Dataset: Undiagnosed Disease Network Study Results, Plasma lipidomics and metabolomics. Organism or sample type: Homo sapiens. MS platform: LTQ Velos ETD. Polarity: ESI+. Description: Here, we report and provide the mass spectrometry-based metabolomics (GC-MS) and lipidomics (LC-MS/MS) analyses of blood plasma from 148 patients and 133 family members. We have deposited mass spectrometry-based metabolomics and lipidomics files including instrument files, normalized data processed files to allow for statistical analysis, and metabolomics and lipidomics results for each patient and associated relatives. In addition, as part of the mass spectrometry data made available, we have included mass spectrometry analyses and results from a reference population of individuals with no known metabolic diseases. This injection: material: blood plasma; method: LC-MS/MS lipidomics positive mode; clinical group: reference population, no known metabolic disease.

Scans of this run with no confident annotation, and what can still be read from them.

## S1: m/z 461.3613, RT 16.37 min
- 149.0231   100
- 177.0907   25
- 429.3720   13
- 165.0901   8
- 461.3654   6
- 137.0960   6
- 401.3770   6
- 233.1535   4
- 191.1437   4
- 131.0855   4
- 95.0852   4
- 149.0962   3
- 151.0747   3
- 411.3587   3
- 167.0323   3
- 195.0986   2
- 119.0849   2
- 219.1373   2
Ion formula probably C29H49O4+. Likely class: Benzene and substituted derivatives. Confidence 0.87.
Peak formulas, by exact mass: 137.0960 = C9H13O+; 149.0231 = C8H5O3+; 165.0901 = C10H13O2+; 177.0907 = C11H13O2+; 233.1535 = C15H21O2+; 461.3654 = C29H49O4+ precursor
Possible structures for C29H48O4 [M+H]+ (probability): 2-henicosoxycarbonylbenzoic acid, CCCCCCCCCCCCCCCCCCCCCOC(=O)c1ccccc1C(=O)O: 0.25; 1-O-decyl 2-O-undecyl benzene-1,2-dicarboxylate, CCCCCCCCCCCOC(=O)c1ccccc1C(=O)OCCCCCCCCCC: 0.11; 2-O-heptan-2-yl 1-O-tetradecyl benzene-1,2-dicarboxylate, CCCCCCCCCCCCCCOC(=O)c1ccccc1C(=O)OC(C)CCCCC: 0.04; 1-O-octyl 2-O-tridecyl benzene-1,2-dicarboxylate, CCCCCCCCCCCCCOC(=O)c1ccccc1C(=O)OCCCCCCCC: 0.04; something else: 0.56

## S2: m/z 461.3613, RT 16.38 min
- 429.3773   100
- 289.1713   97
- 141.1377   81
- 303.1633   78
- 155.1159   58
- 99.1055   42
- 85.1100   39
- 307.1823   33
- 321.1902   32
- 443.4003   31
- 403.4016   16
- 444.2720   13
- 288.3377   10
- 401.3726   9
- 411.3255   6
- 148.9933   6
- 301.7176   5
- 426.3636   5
Ion formula probably C29H49O4+. A better scan would help confirm this. Much of the strong signal is not assigned to this ion.

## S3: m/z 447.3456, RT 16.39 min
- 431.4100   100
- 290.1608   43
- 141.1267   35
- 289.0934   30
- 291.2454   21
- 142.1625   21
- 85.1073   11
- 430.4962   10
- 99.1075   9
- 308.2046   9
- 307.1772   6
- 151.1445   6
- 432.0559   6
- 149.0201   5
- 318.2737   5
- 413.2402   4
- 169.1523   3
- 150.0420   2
Ion formula probably C28H47O4+. Much of the strong signal is not assigned to this ion.

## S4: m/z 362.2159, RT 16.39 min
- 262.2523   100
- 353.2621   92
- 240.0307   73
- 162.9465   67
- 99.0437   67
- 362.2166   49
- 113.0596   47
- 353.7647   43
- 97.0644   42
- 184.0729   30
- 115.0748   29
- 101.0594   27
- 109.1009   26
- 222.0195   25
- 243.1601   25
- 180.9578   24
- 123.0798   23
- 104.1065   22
Composition C17H32NO7+; not identified further. A better scan would help confirm this.

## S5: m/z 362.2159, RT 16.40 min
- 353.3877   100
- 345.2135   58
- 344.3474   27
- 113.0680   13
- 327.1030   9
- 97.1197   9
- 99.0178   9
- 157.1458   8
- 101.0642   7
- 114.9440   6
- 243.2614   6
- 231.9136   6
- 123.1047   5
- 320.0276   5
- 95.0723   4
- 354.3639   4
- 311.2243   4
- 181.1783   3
Composition C17H32NO7+; not identified further. A better scan would help confirm this.

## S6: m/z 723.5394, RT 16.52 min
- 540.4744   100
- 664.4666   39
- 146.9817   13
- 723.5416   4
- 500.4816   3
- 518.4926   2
A weak lead: SM 34:2;O2, C39H77N2O6P, [M+Na]+. Confidence 0.55.
Peak formulas, by exact mass: 146.9817 = C2H5NaO4P+; 664.4666 = C36H68NNaO6P+ (C3H9N lost); 723.5416 = C39H77N2NaO6P+ precursor

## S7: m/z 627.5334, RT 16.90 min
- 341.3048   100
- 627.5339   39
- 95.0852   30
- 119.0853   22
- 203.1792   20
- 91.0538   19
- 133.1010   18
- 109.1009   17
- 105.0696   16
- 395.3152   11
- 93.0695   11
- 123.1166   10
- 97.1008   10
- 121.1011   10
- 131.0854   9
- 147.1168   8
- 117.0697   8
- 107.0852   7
Ion formula probably C41H71O4+.
Peak formulas, by exact mass: 91.0538 = C7H7+; 93.0695 = C7H9+; 95.0852 = C7H11+; 97.1008 = C7H13+; 105.0696 = C8H9+; 107.0852 = C8H11+; 109.1009 = C8H13+; 117.0697 = C9H9+; 119.0853 = C9H11+; 121.1011 = C9H13+; 123.1166 = C9H15+; 131.0854 = C10H11+; 133.1010 = C10H13+; 147.1168 = C11H15+; 203.1792 = C15H23+; 341.3048 = C21H41O3+; 395.3152 = C24H43O4+; 627.5339 = C41H71O4+ precursor

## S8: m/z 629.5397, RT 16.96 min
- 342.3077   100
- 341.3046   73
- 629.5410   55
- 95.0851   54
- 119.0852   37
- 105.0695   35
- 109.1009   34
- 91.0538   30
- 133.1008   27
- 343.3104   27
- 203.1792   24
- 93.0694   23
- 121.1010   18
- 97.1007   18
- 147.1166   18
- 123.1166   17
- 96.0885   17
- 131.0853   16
Ion formula probably C41H71O4+. Likely class: Glycerolipids. What was isolated is the M+2 isotope of that ion. Confidence 0.82.

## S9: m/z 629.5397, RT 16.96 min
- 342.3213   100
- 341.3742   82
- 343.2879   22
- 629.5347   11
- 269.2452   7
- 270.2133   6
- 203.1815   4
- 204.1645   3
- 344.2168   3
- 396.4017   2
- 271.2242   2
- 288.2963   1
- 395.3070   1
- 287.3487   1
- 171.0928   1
Ion formula probably C41H71O4+. What was isolated is the M+2 isotope of that ion.

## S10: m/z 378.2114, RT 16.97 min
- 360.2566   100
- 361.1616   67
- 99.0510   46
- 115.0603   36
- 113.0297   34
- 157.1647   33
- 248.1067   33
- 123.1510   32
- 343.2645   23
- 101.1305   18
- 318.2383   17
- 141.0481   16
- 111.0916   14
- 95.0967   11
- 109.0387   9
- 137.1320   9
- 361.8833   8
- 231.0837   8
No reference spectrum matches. No confident formula. Low-mass fragments fit 137.1320 C10H17+, 111.0916 C6H11N2+.

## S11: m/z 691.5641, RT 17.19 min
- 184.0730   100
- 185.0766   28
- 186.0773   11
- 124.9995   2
Likely inorganic or metal-containing ion. A better scan would help confirm this. Confidence 0.67.

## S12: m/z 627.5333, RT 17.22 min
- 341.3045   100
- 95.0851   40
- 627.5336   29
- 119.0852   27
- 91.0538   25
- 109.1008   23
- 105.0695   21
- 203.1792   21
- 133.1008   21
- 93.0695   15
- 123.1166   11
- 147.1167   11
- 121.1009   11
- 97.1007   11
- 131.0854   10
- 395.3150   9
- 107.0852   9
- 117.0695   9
Ion formula probably C41H71O4+.
Peak formulas, by exact mass: 91.0538 = C7H7+; 93.0695 = C7H9+; 95.0851 = C7H11+; 97.1007 = C7H13+; 105.0695 = C8H9+; 107.0852 = C8H11+; 109.1008 = C8H13+; 117.0695 = C9H9+; 119.0852 = C9H11+; 121.1009 = C9H13+; 123.1166 = C9H15+; 131.0854 = C10H11+; 133.1008 = C10H13+; 147.1167 = C11H15+; 203.1792 = C15H23+; 341.3045 = C21H41O3+; 395.3150 = C24H43O4+; 627.5336 = C41H71O4+ precursor

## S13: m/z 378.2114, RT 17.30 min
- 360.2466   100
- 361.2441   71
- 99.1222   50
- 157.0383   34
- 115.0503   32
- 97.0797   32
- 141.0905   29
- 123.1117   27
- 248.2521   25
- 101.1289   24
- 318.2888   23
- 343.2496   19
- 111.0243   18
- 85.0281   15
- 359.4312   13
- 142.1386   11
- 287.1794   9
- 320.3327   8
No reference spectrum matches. No confident formula. Low-mass fragments fit 141.0905 C8H13O2+, 115.0503 C4H7N2O2+, 85.0281 C4H5O2+.

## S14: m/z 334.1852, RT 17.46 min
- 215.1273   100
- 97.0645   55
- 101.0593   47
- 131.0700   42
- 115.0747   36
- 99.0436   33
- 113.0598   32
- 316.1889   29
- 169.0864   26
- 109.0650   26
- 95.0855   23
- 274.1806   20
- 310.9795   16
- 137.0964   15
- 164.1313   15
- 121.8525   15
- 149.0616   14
Ion formula probably C15H28NO7+. The call may need more than this one scan. Confidence 0.81.
Peak formulas, by exact mass: 95.0855 = C7H11+; 97.0645 = C6H9O+; 99.0436 = C5H7O2+; 101.0593 = C5H9O2+; 109.0650 = C7H9O+; 113.0598 = C6H9O2+; 115.0747 = C6H11O2+; 131.0700 = C6H11O3+; 137.0964 = C9H13O+; 169.0864 = C9H13O3+; 215.1273 = C11H19O4+

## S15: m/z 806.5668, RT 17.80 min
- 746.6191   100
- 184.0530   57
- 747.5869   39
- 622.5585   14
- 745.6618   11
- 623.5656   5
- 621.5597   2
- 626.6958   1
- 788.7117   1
Composition C46H81NO8P+; not identified further. A better scan would help confirm this. Much of the strong signal is not assigned to this ion.

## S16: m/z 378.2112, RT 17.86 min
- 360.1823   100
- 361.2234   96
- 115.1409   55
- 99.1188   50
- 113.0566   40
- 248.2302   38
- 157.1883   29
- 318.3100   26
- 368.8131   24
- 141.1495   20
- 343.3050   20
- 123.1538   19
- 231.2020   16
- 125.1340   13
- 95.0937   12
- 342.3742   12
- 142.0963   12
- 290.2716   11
Ion formula probably C17H32NO8+. A better scan would help confirm this.

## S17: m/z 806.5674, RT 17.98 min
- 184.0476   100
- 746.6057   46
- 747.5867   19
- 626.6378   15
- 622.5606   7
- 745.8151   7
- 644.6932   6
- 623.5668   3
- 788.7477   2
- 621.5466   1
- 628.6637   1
Ion formula probably C46H81NO8P+. A better scan would help confirm this. Much of the strong signal is not assigned to this ion.

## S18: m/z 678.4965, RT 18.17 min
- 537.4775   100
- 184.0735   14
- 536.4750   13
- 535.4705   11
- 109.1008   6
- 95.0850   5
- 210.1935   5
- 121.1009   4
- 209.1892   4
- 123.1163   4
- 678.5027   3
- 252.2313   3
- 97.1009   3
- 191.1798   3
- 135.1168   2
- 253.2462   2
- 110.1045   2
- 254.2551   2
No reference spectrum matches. No confident formula. Mass differences fit C2H8NO4P to 537.4775. Low-mass fragments fit 109.1008 C8H13+.

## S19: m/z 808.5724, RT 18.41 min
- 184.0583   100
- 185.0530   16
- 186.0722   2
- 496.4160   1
Ion formula probably C46H81NO8P+. What was isolated is the M+2 isotope of that ion.

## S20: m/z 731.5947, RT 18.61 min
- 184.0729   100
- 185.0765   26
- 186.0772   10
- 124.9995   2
A weak lead: SM 36:2;O2, C41H81N2O6P, [M+H]+. What was isolated is the M+2 isotope of that ion. Confidence 0.54.

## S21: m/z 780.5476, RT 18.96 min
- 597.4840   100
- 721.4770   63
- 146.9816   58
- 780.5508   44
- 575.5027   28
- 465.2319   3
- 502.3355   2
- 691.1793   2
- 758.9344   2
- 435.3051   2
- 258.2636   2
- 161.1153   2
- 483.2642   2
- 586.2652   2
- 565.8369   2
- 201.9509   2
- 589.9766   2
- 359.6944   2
Likely formula C42H80NO8P ([M+Na]+, ion C42H80NNaO8P+). Likely class: Glycerophospholipids. Confidence 0.82.
Peak formulas, by exact mass: 146.9816 = C2H5NaO4P+; 575.5027 = C37H67O4+; 721.4770 = C39H71NaO8P+ (C3H9N lost); 780.5508 = C42H80NNaO8P+ precursor

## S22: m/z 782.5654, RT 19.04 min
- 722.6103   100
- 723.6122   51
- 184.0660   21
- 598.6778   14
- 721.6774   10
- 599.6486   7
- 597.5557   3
Ion formula probably C44H81NO8P+. A better scan would help confirm this. Much of the strong signal is not assigned to this ion.

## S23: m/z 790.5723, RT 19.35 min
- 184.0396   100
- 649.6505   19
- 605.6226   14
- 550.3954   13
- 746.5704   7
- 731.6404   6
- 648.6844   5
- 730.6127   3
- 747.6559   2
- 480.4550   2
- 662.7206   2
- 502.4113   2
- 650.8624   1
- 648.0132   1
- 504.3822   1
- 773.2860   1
Ion formula probably C46H81NO7P+. Confidence 0.64.
Peak formulas, by exact mass: 184.0396 = C11H6NO2+

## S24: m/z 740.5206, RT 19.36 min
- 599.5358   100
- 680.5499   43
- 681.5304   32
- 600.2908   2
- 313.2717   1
Ion formula probably C41H75NO8P+.

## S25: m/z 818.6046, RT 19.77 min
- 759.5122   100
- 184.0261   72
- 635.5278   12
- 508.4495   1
Ion formula probably C48H85NO7P+. A better scan would help confirm this.
